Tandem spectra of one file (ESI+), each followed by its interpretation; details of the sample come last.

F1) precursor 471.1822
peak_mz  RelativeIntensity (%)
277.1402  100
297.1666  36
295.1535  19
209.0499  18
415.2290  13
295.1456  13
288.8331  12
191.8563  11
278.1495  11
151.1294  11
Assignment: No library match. Formula: undetermined. Losses from the precursor: C6H8O6 to 295.1535. Elutes at 245 s. Energy setting: 15.

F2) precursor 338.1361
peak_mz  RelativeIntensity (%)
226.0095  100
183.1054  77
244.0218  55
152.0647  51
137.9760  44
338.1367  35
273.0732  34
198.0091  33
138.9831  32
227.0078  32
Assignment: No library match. Formula: undetermined. Elutes at 254 s. Energy setting: 15.

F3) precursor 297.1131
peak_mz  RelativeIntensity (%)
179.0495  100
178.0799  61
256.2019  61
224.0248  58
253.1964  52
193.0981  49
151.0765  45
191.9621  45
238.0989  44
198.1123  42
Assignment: The ion is C16H19ClN2Na+. This ion alone may not settle the call. Some main peaks are unassigned, so the spectrum may be mixed. The spectrum may be mixed. Elutes at 271 s. Energy setting: 15.

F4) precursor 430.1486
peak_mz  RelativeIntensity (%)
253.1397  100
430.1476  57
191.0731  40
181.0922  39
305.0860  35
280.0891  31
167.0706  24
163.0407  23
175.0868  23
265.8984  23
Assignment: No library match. Formula: undetermined. Elutes at 280 s. Energy setting: 15.

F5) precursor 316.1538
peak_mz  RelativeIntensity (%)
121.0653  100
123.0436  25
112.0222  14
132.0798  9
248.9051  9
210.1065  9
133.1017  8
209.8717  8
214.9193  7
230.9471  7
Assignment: Tentative composition C18H22NO4+. Confidence 0.83. Elutes at 283 s. Energy setting: 15.
Fragment ions: 121.0653 C8H9O+ | 123.0436 C7H7O2+ | 132.0798 C9H10N+ | 133.1017 C10H13+

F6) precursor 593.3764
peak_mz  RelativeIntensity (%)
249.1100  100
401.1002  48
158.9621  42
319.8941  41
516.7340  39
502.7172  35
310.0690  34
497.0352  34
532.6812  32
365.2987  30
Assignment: The ion is C30H54N2NaO8+. This ion alone may not settle the call. Some main peaks are unassigned, so the spectrum may be mixed. Elutes at 316 s. Energy setting: 15.

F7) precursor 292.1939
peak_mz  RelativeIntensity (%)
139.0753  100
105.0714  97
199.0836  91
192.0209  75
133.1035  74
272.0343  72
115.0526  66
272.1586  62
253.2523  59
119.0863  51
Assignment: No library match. Formula: undetermined. By mass alone: 119.0863 C9H11+. Elutes at 317 s. Energy setting: 15.

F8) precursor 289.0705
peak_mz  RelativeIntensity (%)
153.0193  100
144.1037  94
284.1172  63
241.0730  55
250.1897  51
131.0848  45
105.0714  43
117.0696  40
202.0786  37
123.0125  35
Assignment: Tentative composition C15H13O6+. Some main peaks are unassigned, so the spectrum may be mixed. Elutes at 355 s. Energy setting: 15.

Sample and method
Mass spectrometer: Waters SYNAPT G2-S
